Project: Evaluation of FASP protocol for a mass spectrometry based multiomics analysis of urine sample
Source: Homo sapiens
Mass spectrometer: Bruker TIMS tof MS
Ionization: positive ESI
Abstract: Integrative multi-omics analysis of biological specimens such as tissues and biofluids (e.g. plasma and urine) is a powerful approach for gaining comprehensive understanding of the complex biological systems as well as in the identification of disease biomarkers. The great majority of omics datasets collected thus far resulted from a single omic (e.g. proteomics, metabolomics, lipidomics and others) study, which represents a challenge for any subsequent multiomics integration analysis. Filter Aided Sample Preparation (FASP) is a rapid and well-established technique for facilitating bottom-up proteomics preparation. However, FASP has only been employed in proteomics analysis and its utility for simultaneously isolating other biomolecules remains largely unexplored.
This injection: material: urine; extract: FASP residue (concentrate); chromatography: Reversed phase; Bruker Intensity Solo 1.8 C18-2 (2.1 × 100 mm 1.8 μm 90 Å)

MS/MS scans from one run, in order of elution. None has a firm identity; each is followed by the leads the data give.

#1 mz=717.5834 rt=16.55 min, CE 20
strong (>30%): 184.0716 [C5H15NO4P+]
medium (5-30%): 124.9990 [C2H6O4P+] 146.9792 151.1448 184.1088 [C6H19NO3P+] 185.0749 369.3533 370.3499 502.2727 682.3945 717.5818 [C40H82N2O6P+ (precursor)]
weak (<5%): 165.0096 330.1856 335.2111 367.3318 575.5128 591.4999 621.5312 715.6522
C40H82N2O6P+; most likely C40H81N2O6P as [M+H]+. No structure assigned. Likely class: Sphingolipids.

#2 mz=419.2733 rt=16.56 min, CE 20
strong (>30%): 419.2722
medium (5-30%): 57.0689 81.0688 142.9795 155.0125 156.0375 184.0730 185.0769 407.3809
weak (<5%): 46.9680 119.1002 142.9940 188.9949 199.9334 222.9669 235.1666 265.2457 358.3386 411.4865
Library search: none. Formula: undetermined. By mass alone: 81.0688 C6H9+, 57.0689 C4H9+.

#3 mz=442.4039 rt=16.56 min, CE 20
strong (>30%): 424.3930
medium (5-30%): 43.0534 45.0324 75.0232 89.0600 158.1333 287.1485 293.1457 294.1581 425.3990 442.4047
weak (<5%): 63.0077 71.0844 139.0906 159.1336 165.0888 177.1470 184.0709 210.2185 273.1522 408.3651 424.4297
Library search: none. Ranked ion formulas (unconfirmed): C27H56NOS+, score 0.20. By mass alone: 43.0534 C3H7+.

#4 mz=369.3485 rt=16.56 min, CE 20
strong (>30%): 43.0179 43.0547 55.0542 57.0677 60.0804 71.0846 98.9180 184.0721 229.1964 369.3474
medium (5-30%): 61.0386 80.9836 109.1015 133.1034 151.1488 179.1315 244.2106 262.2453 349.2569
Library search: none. Formula: undetermined. By mass alone: 71.0846 C5H11+, 60.0804 C3H10N+, 55.0542 C4H7+, 43.0179 C2H3O+.

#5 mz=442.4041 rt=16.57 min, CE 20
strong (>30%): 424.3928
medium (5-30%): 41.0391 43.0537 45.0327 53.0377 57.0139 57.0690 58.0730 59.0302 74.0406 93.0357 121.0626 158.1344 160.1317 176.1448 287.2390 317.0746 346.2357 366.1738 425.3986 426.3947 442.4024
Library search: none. Ranked ion formulas (unconfirmed): C27H56NOS+, score 0.30. By mass alone: 160.1317 C8H18NO2+, 57.0690 C4H9+, 53.0377 C4H5+, 45.0327 C2H5O+, 43.0537 C3H7+.

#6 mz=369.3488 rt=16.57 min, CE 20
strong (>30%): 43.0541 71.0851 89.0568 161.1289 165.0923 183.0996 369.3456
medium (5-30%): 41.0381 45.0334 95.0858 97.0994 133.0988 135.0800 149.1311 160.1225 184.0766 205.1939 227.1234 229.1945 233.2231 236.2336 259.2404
Tentative composition C27H45+. May be an in-source fragment.

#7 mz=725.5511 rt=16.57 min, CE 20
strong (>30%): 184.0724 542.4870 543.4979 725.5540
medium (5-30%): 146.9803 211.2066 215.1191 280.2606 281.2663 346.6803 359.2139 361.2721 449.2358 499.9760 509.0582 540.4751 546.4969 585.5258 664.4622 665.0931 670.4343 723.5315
Tentative composition C41H78N2O6P+. A better scan would help confirm this.

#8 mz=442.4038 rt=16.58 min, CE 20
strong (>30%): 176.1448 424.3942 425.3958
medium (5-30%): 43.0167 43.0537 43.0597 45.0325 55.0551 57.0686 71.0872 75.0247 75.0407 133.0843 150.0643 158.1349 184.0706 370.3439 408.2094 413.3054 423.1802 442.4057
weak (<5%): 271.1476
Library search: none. Formula: undetermined. Precursor loses H2O to 424.3942. By mass alone: 43.0537 C3H7+.
